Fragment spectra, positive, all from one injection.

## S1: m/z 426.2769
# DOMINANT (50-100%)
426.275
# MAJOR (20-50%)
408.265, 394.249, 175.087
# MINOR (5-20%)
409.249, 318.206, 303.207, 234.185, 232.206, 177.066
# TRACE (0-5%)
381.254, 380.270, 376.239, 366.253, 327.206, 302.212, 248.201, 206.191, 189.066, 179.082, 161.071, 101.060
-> Ranked ion formulas (unconfirmed): C25H36N3O3+, score 0.89; C23H37N3NaO3+, score 0.10. The first would be C25H35N3O3 as [M+H]+. Under C25H36N3O3+: peaks explained: 409.249 C25H33N2O3+, 408.265 C25H34N3O2+, 394.249 C24H32N3O2+, 381.254 C24H33N2O2+, 380.270 C24H34N3O+, 376.239 C24H30N3O+, 318.206 C19H28NO3+, 303.207 C18H27N2O2+, 302.212 C19H28NO2+, 248.201 C16H26NO+, 234.185 C15H24NO+, 232.206 C16H26N+, 206.191 C14H24N+, 189.066 C10H9N2O2+, 179.082 C9H11N2O2+, 177.066 C9H9N2O2+, 175.087 C10H11N2O+, 161.071 C9H9N2O+, 101.060 C5H9O2+. Neutral losses: NH3 to 409.249, H2O to 408.265, CH4O to 394.249, CH2O2 to 380.270. Retention 49.6 min.

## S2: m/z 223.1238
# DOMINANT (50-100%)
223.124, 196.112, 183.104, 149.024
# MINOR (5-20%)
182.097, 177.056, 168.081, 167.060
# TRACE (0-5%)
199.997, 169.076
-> C15H15N2+; most likely C15H14N2 as [M+H]+. No structure assigned. Retention 49.5 min.
Peaks:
  223.124: C15H15N2+ precursor
  196.112: C14H14N+
  183.104: C13H13N+•
  182.097: C13H12N+
  168.081: C12H10N+
  167.060: C11H7N2+
Candidates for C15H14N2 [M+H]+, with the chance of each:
  N#CCc1c2n(c3ccccc13)CCC1CC21 11%
  something else 89%

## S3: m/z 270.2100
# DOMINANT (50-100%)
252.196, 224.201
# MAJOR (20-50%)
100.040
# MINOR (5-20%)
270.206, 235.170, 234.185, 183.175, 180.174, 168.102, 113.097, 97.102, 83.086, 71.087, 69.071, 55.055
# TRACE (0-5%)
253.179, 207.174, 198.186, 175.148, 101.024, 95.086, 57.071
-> Best ion formula, uncertain: C15H28NO3+. Retention 49.6 min.
Peaks:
  270.206: C15H28NO3+ precursor
  253.179: C15H25O3+
  252.196: C15H26NO2+
  235.170: C15H23O2+
  234.185: C15H24NO+
  224.201: C14H26NO+
  207.174: C14H23O+
  198.186: C12H24NO+
  183.175: C12H23O+
  180.174: C12H22N+
  175.148: C13H19+
  168.102: C9H14NO2+
  113.097: C7H13O+
  101.024: C4H5O3+
  100.040: C4H6NO2+
  97.102: C7H13+
  95.086: C7H11+
  83.086: C6H11+
  71.087: C5H11+
  69.071: C5H9+
  55.055: C4H7+

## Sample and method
Source: Streptomyces coelicolor
Mass spectrometer: Diones UltiMate 3000
Preparation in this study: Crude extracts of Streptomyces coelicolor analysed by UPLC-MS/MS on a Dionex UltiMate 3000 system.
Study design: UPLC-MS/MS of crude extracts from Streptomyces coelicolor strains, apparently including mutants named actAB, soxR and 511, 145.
Data set: Streptomyces data August 2019
